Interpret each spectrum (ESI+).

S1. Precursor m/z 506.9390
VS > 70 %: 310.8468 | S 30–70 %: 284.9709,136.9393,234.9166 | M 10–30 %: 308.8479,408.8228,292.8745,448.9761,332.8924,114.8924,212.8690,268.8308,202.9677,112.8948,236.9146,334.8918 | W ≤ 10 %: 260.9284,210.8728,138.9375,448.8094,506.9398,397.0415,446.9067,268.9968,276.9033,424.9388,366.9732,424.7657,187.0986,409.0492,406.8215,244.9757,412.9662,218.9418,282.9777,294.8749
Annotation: Likely inorganic or metal-containing ion. (p = 0.80). Retention time: 24 s.

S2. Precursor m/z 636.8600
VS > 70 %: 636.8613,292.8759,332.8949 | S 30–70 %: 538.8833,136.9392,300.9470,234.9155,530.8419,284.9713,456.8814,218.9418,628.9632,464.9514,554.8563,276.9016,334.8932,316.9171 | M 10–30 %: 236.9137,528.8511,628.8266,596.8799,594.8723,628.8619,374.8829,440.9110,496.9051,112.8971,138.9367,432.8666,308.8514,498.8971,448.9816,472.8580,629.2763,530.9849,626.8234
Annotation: Likely inorganic or metal-containing ion. A better scan would help confirm this. (p = 0.75). Retention time: 25 s.

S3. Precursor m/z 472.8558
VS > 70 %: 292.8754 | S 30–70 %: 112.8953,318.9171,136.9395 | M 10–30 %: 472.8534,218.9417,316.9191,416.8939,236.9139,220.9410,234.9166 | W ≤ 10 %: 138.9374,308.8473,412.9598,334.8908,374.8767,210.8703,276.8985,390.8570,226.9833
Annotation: Likely inorganic or metal-containing ion. (p = 0.80). Retention time: 24 s.

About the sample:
Source: Mus musculus
Preparation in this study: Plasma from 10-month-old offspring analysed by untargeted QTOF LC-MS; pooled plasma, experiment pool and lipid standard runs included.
Run details: material: plasma; time: 10 months; treatment: maternal Mediterranean diet plus BPA
Study: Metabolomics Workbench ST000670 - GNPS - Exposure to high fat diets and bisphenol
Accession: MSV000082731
